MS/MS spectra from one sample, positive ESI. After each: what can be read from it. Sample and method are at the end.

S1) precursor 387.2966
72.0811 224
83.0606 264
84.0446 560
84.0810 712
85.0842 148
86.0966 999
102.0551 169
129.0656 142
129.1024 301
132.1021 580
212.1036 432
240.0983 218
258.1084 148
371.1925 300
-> Ion C19H39N4O4+, likely [M+H]+ of C19H38N4O4; structure open. Likely class: Carboxylic acids and derivatives. This scan alone may not settle the call. Estimated probability 0.91. Retention time: 40 s.
Peak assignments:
  212.1036 = C9H14N3O3+
  132.1021 = C6H14NO2+
  129.1024 = C6H13N2O+
  129.0656 = C5H9N2O2+
  102.0551 = C4H8NO2+
  86.0966 = C5H12N+
  84.0810 = C5H10N+
  84.0446 = C4H6NO+
  83.0606 = C4H7N2+
  72.0811 = C4H10N+

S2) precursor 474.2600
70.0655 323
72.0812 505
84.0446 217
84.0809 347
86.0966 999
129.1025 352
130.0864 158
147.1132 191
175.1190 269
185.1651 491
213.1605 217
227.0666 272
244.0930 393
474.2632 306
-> Ion C25H36N3O6+, likely [M+H]+ of C25H35N3O6; structure open. This scan alone may not settle the call. Estimated probability 0.71. Retention time: 22 s.
Peak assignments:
  474.2632 = C25H36N3O6+ (precursor)
  244.0930 = C9H14N3O5+
  227.0666 = C9H11N2O5+
  213.1605 = C11H21N2O2+
  185.1651 = C10H21N2O+
  147.1132 = C6H15N2O2+
  130.0864 = C6H12NO2+
  129.1025 = C6H13N2O+
  86.0966 = C5H12N+
  84.0809 = C5H10N+
  84.0446 = C4H6NO+
  72.0812 = C4H10N+
  70.0655 = C4H8N+
Chance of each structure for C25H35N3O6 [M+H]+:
  CC(C)N(CC(O)COc1ccc(CC(N)=O)cc1)CC(O)COc1ccc(CC(N)=O)cc1, p=28%
  something else, p=72%

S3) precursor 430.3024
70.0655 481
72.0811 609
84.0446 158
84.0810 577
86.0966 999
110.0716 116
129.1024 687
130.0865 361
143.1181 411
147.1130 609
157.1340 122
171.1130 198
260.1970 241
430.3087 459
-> [M+H]+ of C20H39N5O5; a weak lead is CCC(C)C(N)C(=O)NC(C(=O)NC(C)C(=O)NC(CCCCN)C(=O)O)C(C)C or something close to it. Likely class: Polypeptides. Estimated probability 0.52. Retention time: 23 s.
Peak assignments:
  260.1970 = C12H26N3O3+
  171.1130 = C8H15N2O2+
  157.1340 = C8H17N2O+
  147.1130 = C6H15N2O2+
  143.1181 = C7H15N2O+
  130.0865 = C6H12NO2+
  129.1024 = C6H13N2O+
  110.0716 = C5H8N3+
  86.0966 = C5H12N+
  84.0810 = C5H10N+
  84.0446 = C4H6NO+
  72.0811 = C4H10N+
  70.0655 = C4H8N+

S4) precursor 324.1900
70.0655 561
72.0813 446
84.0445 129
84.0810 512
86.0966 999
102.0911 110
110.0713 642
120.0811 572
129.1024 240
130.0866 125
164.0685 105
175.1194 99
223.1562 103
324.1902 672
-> Ion formula probably C14H27N3NaO4+. Estimated probability 0.57. Retention time: 39 s.
Peak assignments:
  324.1902 = C14H27N3NaO4+ (precursor)
  223.1562 = C13H21NO2+•
  164.0685 = C7H11NNaO2+
  130.0866 = C6H12NO2+
  129.1024 = C6H13N2O+
  120.0811 = C8H10N+
  110.0713 = C5H8N3+
  102.0911 = C5H12NO+
  86.0966 = C5H12N+
  84.0810 = C5H10N+
  84.0445 = C4H6NO+
  72.0813 = C4H10N+
  70.0655 = C4H8N+

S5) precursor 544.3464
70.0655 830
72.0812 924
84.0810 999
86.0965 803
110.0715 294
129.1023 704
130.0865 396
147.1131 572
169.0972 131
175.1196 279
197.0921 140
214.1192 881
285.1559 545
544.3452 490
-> Ion formula probably C24H46N7O7+. Estimated probability 0.70. Retention time: 27 s.
Peak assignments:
  544.3452 = C24H46N7O7+ (precursor)
  285.1559 = C12H21N4O4+
  214.1192 = C9H16N3O3+
  197.0921 = C9H13N2O3+
  175.1196 = C6H15N4O2+
  169.0972 = C8H13N2O2+
  147.1131 = C6H15N2O2+
  130.0865 = C6H12NO2+
  129.1023 = C6H13N2O+
  110.0715 = C5H8N3+
  86.0965 = C5H12N+
  84.0810 = C5H10N+
  72.0812 = C4H10N+
  70.0655 = C4H8N+

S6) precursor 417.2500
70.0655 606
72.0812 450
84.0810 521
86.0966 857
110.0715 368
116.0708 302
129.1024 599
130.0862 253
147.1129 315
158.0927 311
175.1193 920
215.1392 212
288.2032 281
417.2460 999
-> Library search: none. Tentative formulas, best first: C22H33N4O4+, score 0.87. If right, neutral C22H32N4O4, [M+H]+. If C22H33N4O4+: fragments: 215.1392 C10H19N2O3+, 175.1193 C6H15N4O2+, 158.0927 C6H12N3O2+, 147.1129 C6H15N2O2+, 130.0862 C6H12NO2+, 129.1024 C6H13N2O+, 116.0708 C5H10NO2+, 110.0715 C5H8N3+, 86.0966 C5H12N+, 84.0810 C5H10N+, 72.0812 C4H10N+, 70.0655 C4H8N+. Retention time: 22 s.

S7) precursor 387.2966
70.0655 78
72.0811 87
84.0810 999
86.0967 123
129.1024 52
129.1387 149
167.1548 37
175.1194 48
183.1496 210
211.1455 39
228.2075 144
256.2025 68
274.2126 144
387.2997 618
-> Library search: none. Tentative formulas, best first: C19H39N4O4+, score 0.60. If right, neutral C19H38N4O4, [M+H]+. If C19H39N4O4+: main product ions: 274.2126 C13H28N3O3+, 256.2025 C13H26N3O2+, 228.2075 C12H26N3O+, 183.1496 C10H19N2O+, 175.1194 C6H15N4O2+, 129.1387 C7H17N2+, 129.1024 C6H13N2O+, 86.0967 C5H12N+, 84.0810 C5H10N+, 72.0811 C4H10N+, 70.0655 C4H8N+. Retention time: 38 s.

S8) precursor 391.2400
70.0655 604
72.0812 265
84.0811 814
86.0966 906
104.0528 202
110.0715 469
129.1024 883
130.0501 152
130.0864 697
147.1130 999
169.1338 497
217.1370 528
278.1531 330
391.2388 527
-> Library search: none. Formula: undetermined. By mass alone: 169.1338 C9H17N2O+, 147.1130 C6H15N2O2+, 130.0864 C6H12NO2+, 130.0501 C5H8NO3+, 129.1024 C6H13N2O+, 110.0715 C5H8N3+, 86.0966 C5H12N+, 84.0811 C5H10N+, 72.0812 C4H10N+, 70.0655 C4H8N+. Often a marker: 110.0715 (histidine immonium), 86.0966 (leucine or isoleucine immonium), 84.0811 (lysine or pipecolate immonium); isomers are possible. Retention time: 30 s.

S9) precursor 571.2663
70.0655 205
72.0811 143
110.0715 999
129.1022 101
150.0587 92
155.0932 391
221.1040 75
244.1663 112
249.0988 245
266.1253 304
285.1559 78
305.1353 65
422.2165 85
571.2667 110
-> [M+H]+ of C23H38N8O7S; a weak lead is CSCCC(NC(=O)C(NC(=O)CNC(=O)C(CCC(N)=O)NC(=O)C(N)Cc1cnc[nH]1)C(C)C)C(=O)O or something close to it. Likely class: Polypeptides. Estimated probability 0.62. Retention time: 31 s.
Peak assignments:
  571.2667 = C23H39N8O7S+ (precursor)
  285.1559 = C12H21N4O4+
  266.1253 = C11H16N5O3+
  249.0988 = C11H13N4O3+
  244.1663 = C11H22N3O3+
  221.1040 = C10H13N4O2+
  155.0932 = C6H11N4O+
  150.0587 = C5H12NO2S+
  129.1022 = C6H13N2O+
  110.0715 = C5H8N3+
  72.0811 = C4H10N+
  70.0655 = C4H8N+
Chance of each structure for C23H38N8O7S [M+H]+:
  CSCCC(NC(=O)C(NC(=O)CNC(=O)C(CCC(N)=O)NC(=O)C(N)Cc1cnc[nH]1)C(C)C)C(=O)O, p=62%
  something else, p=38%

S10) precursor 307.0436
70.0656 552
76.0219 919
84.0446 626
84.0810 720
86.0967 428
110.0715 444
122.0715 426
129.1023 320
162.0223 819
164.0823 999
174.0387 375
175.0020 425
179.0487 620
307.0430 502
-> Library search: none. Formula: undetermined. Precursor loses C5H8O4 to 175.0020. By mass alone: 122.0715 C6H8N3+, 110.0715 C5H8N3+, 86.0967 C5H12N+, 84.0810 C5H10N+, 84.0446 C4H6NO+, 70.0656 C4H8N+. Often a marker: 110.0715 (histidine immonium), 86.0967 (leucine or isoleucine immonium), 84.0810 (lysine or pipecolate immonium); isomers are possible. Retention time: 20 s.

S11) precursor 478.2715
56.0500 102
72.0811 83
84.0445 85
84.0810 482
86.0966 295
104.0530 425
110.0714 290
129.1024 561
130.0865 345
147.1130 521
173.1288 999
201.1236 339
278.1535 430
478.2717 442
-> Ion C20H40N5O6S+, likely [M+H]+ of C20H39N5O6S; structure open. Likely class: Polypeptides. Estimated probability 0.85. Retention time: 28 s.
Peak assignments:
  478.2717 = C20H40N5O6S+ (precursor)
  278.1535 = C11H24N3O3S+
  201.1236 = C9H17N2O3+
  173.1288 = C8H17N2O2+
  147.1130 = C6H15N2O2+
  130.0865 = C6H12NO2+
  129.1024 = C6H13N2O+
  110.0714 = C5H8N3+
  104.0530 = C4H10NS+
  86.0966 = C5H12N+
  84.0810 = C5H10N+
  84.0445 = C4H6NO+
  72.0811 = C4H10N+
  56.0500 = C3H6N+
Chance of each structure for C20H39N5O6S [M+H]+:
  CCC(C)C(NC(=O)C(N)CO)C(=O)NC(CCSC)C(=O)NC(CCCCN)C(=O)O (in silico), p=6%
  CSCCC(NC(=O)C(CC(C)C)NC(=O)C(N)CO)C(=O)NC(CCCCN)C(=O)O (in silico), p=4%
  something else, p=90%

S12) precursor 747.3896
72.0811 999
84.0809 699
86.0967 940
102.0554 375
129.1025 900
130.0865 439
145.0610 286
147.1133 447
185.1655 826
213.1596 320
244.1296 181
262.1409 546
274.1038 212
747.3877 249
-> [M+H]+ of C31H54N8O13; a weak lead is CC(C)CC(NC(=O)C(N)C(C)C)C(=O)NC(CO)C(=O)NCC(=O)NC(CCC(=O)O)C(=O)NC(CC(=O)O)C(=O)NC(CCCCN)C(=O)O or something close to it. Estimated probability 0.52. Retention time: 22 s.
Peak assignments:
  747.3877 = C31H55N8O13+ (precursor)
  274.1038 = C10H16N3O6+
  244.1296 = C10H18N3O4+
  213.1596 = C11H21N2O2+
  185.1655 = C10H21N2O+
  147.1133 = C6H15N2O2+
  145.0610 = C5H9N2O3+
  130.0865 = C6H12NO2+
  129.1025 = C6H13N2O+
  102.0554 = C4H8NO2+
  86.0967 = C5H12N+
  84.0809 = C5H10N+
  72.0811 = C4H10N+
Chance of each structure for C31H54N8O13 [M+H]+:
  CC(C)CC(NC(=O)C(N)C(C)C)C(=O)NC(CO)C(=O)NCC(=O)NC(CCC(=O)O)C(=O)NC(CC(=O)O)C(=O)NC(CCCCN)C(=O)O, p=33%
  something else, p=67%

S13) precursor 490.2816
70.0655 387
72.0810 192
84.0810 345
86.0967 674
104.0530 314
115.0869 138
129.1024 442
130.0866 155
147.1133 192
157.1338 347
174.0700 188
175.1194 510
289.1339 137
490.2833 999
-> Ion formula probably C20H40N7O5S+. Estimated probability 0.53. Retention time: 29 s.
Peak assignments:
  490.2833 = C20H40N7O5S+ (precursor)
  289.1339 = C11H21N4O3S+
  175.1194 = C6H15N4O2+
  174.0700 = C6H12N3OS+
  157.1338 = C8H17N2O+
  147.1133 = C6H15N2O2+
  130.0866 = C6H12NO2+
  129.1024 = C6H13N2O+
  115.0869 = C5H11N2O+
  104.0530 = C4H10NS+
  86.0967 = C5H12N+
  84.0810 = C5H10N+
  72.0810 = C4H10N+
  70.0655 = C4H8N+

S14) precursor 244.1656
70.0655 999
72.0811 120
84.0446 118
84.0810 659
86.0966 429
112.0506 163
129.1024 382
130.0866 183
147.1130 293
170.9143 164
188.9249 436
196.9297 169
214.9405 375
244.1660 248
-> Ion C11H22N3O3+, likely [M+H]+ of C11H21N3O3; structure open. Likely class: Carboxylic acids and derivatives. This scan alone may not settle the call. Estimated probability 0.84. Retention time: 24 s.
Peak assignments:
  244.1660 = C11H22N3O3+ (precursor)
  147.1130 = C6H15N2O2+ loss of C5H7NO
  130.0866 = C6H12NO2+
  129.1024 = C6H13N2O+
  112.0506 = C4H6N3O+
  86.0966 = C5H12N+
  84.0810 = C5H10N+
  84.0446 = C4H6NO+
  72.0811 = C4H10N+
  70.0655 = C4H8N+

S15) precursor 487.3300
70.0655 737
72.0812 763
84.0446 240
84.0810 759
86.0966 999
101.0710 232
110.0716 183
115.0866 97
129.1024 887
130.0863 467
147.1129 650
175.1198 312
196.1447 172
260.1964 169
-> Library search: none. Formula: undetermined. By mass alone: 147.1129 C6H15N2O2+, 130.0863 C6H12NO2+, 129.1024 C6H13N2O+, 115.0866 C5H11N2O+, 110.0716 C5H8N3+, 101.0710 C4H9N2O+, 86.0966 C5H12N+, 84.0810 C5H10N+, 84.0446 C4H6NO+, 72.0812 C4H10N+, 70.0655 C4H8N+. Often a marker: 110.0716 (histidine immonium), 86.0966 (leucine or isoleucine immonium), 84.0810 (lysine or pipecolate immonium); isomers are possible. Retention time: 27 s.

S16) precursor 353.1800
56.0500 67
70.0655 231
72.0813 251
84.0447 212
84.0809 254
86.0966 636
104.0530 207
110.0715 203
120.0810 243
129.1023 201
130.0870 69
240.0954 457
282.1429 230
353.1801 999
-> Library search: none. Formula: undetermined. By mass alone: 130.0870 C6H12NO2+, 129.1023 C6H13N2O+, 120.0810 C8H10N+, 110.0715 C5H8N3+, 86.0966 C5H12N+, 84.0809 C5H10N+, 84.0447 C4H6NO+, 72.0813 C4H10N+, 70.0655 C4H8N+, 56.0500 C3H6N+. Often a marker: 120.0810 (phenylalanine immonium), 110.0715 (histidine immonium), 86.0966 (leucine or isoleucine immonium); isomers are possible. Retention time: 37 s.

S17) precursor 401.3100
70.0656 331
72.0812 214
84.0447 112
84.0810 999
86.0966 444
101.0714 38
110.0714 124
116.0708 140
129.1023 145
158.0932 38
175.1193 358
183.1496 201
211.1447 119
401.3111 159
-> Ion formula probably C20H41N4O4+. Estimated probability 0.74. Retention time: 39 s.
Peak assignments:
  401.3111 = C20H41N4O4+ (precursor)
  211.1447 = C11H19N2O2+
  183.1496 = C10H19N2O+
  175.1193 = C6H15N4O2+
  129.1023 = C6H13N2O+
  116.0708 = C5H10NO2+
  110.0714 = C5H8N3+
  86.0966 = C5H12N+
  84.0810 = C5H10N+
  84.0447 = C4H6NO+
  72.0812 = C4H10N+
  70.0656 = C4H8N+

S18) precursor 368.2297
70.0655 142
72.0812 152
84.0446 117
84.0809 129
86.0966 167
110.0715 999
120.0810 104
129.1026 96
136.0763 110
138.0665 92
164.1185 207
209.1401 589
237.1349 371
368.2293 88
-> Ion C17H30N5O4+, likely [M+H]+ of C17H29N5O4; structure open. Estimated probability 0.98. Retention time: 37 s.
Peak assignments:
  368.2293 = C17H30N5O4+ (precursor)
  237.1349 = C11H17N4O2+
  209.1401 = C10H17N4O+
  164.1185 = C9H14N3+
  138.0665 = C6H8N3O+
  136.0763 = C8H10NO+
  129.1026 = C6H13N2O+
  120.0810 = C8H10N+
  110.0715 = C5H8N3+
  86.0966 = C5H12N+
  84.0809 = C5H10N+
  84.0446 = C4H6NO+
  72.0812 = C4H10N+
  70.0655 = C4H8N+
Chance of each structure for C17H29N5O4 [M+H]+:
  CCC(C)C(NC(=O)C(NC(=O)C(N)Cc1cnc[nH]1)C(C)C)C(=O)O, p=17%
  CC(C)CC(NC(=O)C(NC(=O)C(N)Cc1cnc[nH]1)C(C)C)C(=O)O, p=6%
  something else, p=77%

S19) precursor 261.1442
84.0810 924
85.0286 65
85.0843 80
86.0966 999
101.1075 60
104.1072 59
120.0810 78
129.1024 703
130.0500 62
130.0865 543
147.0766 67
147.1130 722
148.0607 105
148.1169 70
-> [M+H]+ of C11H20N2O5; a weak lead is Leu-Glu, CC(C)CC(N)C(=O)NC(CCC(=O)O)C(=O)O or something close to it. Likely class: Carboxylic acids and derivatives. Estimated probability 0.68. Retention time: 21 s.
Peak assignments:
  148.0607 = C5H10NO4+
  147.1130 = C6H15N2O2+
  147.0766 = C5H11N2O3+
  130.0865 = C6H12NO2+
  130.0500 = C5H8NO3+
  129.1024 = C6H13N2O+
  120.0810 = C8H10N+
  104.1072 = C5H14NO+
  101.1075 = C5H13N2+
  86.0966 = C5H12N+
  85.0286 = C4H5O2+
  84.0810 = C5H10N+
Chance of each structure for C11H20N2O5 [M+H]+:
  Isoleucylglutamate, CCC(C)C(N)C(=O)NC(CCC(=O)O)C(=O)O, p=16%
  Leu-Glu, CC(C)CC(N)C(=O)NC(CCC(=O)O)C(=O)O, p=8%
  something else, p=76%

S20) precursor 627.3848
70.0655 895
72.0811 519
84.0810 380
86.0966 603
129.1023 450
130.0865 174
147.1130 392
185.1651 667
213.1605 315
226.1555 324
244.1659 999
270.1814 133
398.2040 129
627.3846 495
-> Ion C28H51N8O8+, likely [M+H]+ of C28H50N8O8; structure open. Estimated probability 0.80. Retention time: 28 s.
Peak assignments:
  627.3846 = C28H51N8O8+ (precursor)
  398.2040 = C17H28N5O6+
  270.1814 = C13H24N3O3+
  244.1659 = C11H22N3O3+
  226.1555 = C11H20N3O2+
  213.1605 = C11H21N2O2+
  185.1651 = C10H21N2O+
  147.1130 = C6H15N2O2+
  130.0865 = C6H12NO2+
  129.1023 = C6H13N2O+
  86.0966 = C5H12N+
  84.0810 = C5H10N+
  72.0811 = C4H10N+
  70.0655 = C4H8N+

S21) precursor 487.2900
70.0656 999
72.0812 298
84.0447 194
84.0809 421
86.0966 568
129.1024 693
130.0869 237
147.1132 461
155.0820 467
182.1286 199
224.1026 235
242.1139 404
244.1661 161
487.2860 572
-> Ion C21H39N6O7+, likely [M+H]+ of C21H38N6O7; structure open. Estimated probability 0.75. Retention time: 34 s.
Peak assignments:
  487.2860 = C21H39N6O7+ (precursor)
  244.1661 = C11H22N3O3+
  242.1139 = C10H16N3O4+
  224.1026 = C10H14N3O3+
  182.1286 = C9H16N3O+
  155.0820 = C7H11N2O2+
  147.1132 = C6H15N2O2+
  130.0869 = C6H12NO2+
  129.1024 = C6H13N2O+
  86.0966 = C5H12N+
  84.0809 = C5H10N+
  84.0447 = C4H6NO+
  72.0812 = C4H10N+
  70.0656 = C4H8N+
Chance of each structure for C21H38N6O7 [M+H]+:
  CC(C)C(NC(=O)C(CO)NC(=O)C1CCCN1C(=O)CN)C(=O)NC(CCCCN)C(=O)O (in silico), p=7%
  CC(C)C(NC(=O)C(CO)NC(=O)CNC(=O)C1CCCN1)C(=O)NC(CCCCN)C(=O)O (in silico), p=3%
  something else, p=90%

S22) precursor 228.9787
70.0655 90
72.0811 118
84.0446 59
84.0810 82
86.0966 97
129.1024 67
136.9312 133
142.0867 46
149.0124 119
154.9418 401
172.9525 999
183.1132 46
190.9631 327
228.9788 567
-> Likely inorganic or metal-containing ion. This scan alone may not settle the call. Estimated probability 0.78. Retention time: 20 s.

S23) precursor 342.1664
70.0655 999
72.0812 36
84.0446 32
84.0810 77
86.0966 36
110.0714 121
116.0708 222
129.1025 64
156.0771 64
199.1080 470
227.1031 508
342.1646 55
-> [M+H]+ of C15H23N3O6; probably Pro-Glu-Pro, O=C(O)CCC(NC(=O)C1CCCN1)C(=O)N1CCCC1C(=O)O or a near isomer. Likely class: Polypeptides. Estimated probability 0.73. Retention time: 20 s.
Peak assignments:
  342.1646 = C15H24N3O6+ (precursor)
  227.1031 = C10H15N2O4+
  199.1080 = C9H15N2O3+
  156.0771 = C6H10N3O2+
  129.1025 = C6H13N2O+
  116.0708 = C5H10NO2+
  110.0714 = C5H8N3+
  84.0810 = C5H10N+
  70.0655 = C4H8N+
Chance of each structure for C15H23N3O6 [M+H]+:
  Pro-Glu-Pro, O=C(O)CCC(NC(=O)C1CCCN1)C(=O)N1CCCC1C(=O)O, p=73%
  something else, p=27%

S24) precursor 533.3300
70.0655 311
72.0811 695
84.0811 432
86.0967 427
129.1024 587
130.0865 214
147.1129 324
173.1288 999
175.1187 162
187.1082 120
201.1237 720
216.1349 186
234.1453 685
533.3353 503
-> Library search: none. Tentative formulas, best first: C23H45N6O8+, score 0.30. By mass alone: 173.1288 C8H17N2O2+, 147.1129 C6H15N2O2+, 130.0865 C6H12NO2+, 129.1024 C6H13N2O+, 86.0967 C5H12N+, 84.0811 C5H10N+, 72.0811 C4H10N+, 70.0655 C4H8N+. Often a marker: 86.0967 (leucine or isoleucine immonium), 84.0811 (lysine or pipecolate immonium), 70.0655 (proline immonium); isomers are possible. Retention time: 28 s.

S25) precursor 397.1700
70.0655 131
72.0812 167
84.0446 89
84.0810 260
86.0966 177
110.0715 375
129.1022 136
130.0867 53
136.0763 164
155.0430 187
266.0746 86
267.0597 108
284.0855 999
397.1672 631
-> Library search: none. Formula: undetermined. By mass alone: 136.0763 C8H10NO+, 130.0867 C6H12NO2+, 129.1022 C6H13N2O+, 110.0715 C5H8N3+, 86.0966 C5H12N+, 84.0810 C5H10N+, 84.0446 C4H6NO+, 72.0812 C4H10N+, 70.0655 C4H8N+. Often a marker: 136.0763 (tyrosine immonium), 110.0715 (histidine immonium), 86.0966 (leucine or isoleucine immonium); isomers are possible. Retention time: 36 s.

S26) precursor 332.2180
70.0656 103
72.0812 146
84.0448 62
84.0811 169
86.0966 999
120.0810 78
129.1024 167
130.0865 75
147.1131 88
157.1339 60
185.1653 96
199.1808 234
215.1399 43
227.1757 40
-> Ion C15H30N3O5+, likely [M+H]+ of C15H29N3O5; structure open. Likely class: Polypeptides. Estimated probability 0.95. Retention time: 36 s.
Peak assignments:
  215.1399 = C10H19N2O3+
  199.1808 = C11H23N2O+
  185.1653 = C10H21N2O+
  157.1339 = C8H17N2O+
  147.1131 = C6H15N2O2+
  130.0865 = C6H12NO2+
  129.1024 = C6H13N2O+
  120.0810 = C8H10N+
  86.0966 = C5H12N+
  84.0811 = C5H10N+
  84.0448 = C4H6NO+
  72.0812 = C4H10N+
  70.0656 = C4H8N+
Chance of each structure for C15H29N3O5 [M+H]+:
  Ile-Ile-Ser, CCC(C)C(N)C(=O)NC(C(=O)NC(CO)C(=O)O)C(C)CC, p=9%
  Ile-Leu-Ser, CCC(C)C(N)C(=O)NC(CC(C)C)C(=O)NC(CO)C(=O)O, p=8%
  Leu-Ile-Ser, CCC(C)C(NC(=O)C(N)CC(C)C)C(=O)NC(CO)C(=O)O, p=7%
  Leu-Leu-Ser, CC(C)CC(N)C(=O)NC(CC(C)C)C(=O)NC(CO)C(=O)O, p=5%
  something else, p=71%

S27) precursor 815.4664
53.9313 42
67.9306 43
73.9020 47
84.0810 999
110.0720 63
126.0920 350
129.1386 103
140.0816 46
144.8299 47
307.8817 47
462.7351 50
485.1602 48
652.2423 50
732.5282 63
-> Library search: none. Formula: undetermined. By mass alone: 129.1386 C7H17N2+, 126.0920 C7H12NO+, 84.0810 C5H10N+. Often a marker: 84.0810 (lysine or pipecolate immonium); isomers are possible. Retention time: 23 s.

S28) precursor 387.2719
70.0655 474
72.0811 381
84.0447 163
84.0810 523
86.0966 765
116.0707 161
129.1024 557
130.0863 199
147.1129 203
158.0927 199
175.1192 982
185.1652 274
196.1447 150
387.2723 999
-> [M+H]+ of C17H34N6O4; a weak lead is isoleucylvalylarginine, CCC(C)C(N)C(=O)NC(C(=O)NC(CCCN=C(N)N)C(=O)O)C(C)C or something close to it. Likely class: Polypeptides. Estimated probability 0.52. Retention time: 20 s.
Peak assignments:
  387.2723 = C17H35N6O4+ (precursor)
  196.1447 = C10H18N3O+
  185.1652 = C10H21N2O+
  175.1192 = C6H15N4O2+
  158.0927 = C6H12N3O2+
  147.1129 = C6H15N2O2+
  130.0863 = C6H12NO2+
  129.1024 = C6H13N2O+
  116.0707 = C5H10NO2+
  86.0966 = C5H12N+
  84.0810 = C5H10N+
  84.0447 = C4H6NO+
  72.0811 = C4H10N+
  70.0655 = C4H8N+
Chance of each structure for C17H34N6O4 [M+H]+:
  isoleucylvalylarginine, CCC(C)C(N)C(=O)NC(C(=O)NC(CCCN=C(N)N)C(=O)O)C(C)C, p=19%
  leucylvalylarginine, CC(C)CC(N)C(=O)NC(C(=O)NC(CCCNC(=N)N)C(=O)O)C(C)C, p=8%
  valylleucylarginine, CC(C)CC(NC(=O)C(N)C(C)C)C(=O)NC(CCCN=C(N)N)C(=O)O, p=5%
  VIR, CCC(C)C(NC(=O)C(N)C(C)C)C(=O)NC(CCCN=C(N)N)C(=O)O, p=5%
  something else, p=63%

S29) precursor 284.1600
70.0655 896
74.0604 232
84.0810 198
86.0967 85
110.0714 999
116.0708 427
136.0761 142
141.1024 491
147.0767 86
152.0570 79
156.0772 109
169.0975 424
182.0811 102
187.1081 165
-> [M+H]+ of C13H21N3O4; a weak lead is Pro-Ala-Pro, CC(NC(=O)C1CCCN1)C(=O)N1CCCC1C(=O)O or something close to it. Likely class: Polypeptides. Estimated probability 0.65. Retention time: 23 s.
Peak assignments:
  187.1081 = C8H15N2O3+ loss of C5H7NO
  182.0811 = C9H12NO3+
  169.0975 = C8H13N2O2+
  156.0772 = C6H10N3O2+
  147.0767 = C5H11N2O3+
  141.1024 = C7H13N2O+
  136.0761 = C8H10NO+
  116.0708 = C5H10NO2+
  110.0714 = C5H8N3+
  86.0967 = C5H12N+
  84.0810 = C5H10N+
  74.0604 = C3H8NO+
  70.0655 = C4H8N+
Chance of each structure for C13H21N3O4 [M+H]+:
  Pro-Ala-Pro, CC(NC(=O)C1CCCN1)C(=O)N1CCCC1C(=O)O, p=65%
  something else, p=35%

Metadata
Source: Mus musculus
MS platform: Q Exactive
Extract: methanol-water (1:1)
Method: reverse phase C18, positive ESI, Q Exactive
Material: colon
Study: ABX 3D Mouse Plates 1-16
Keywords: 3DMouse
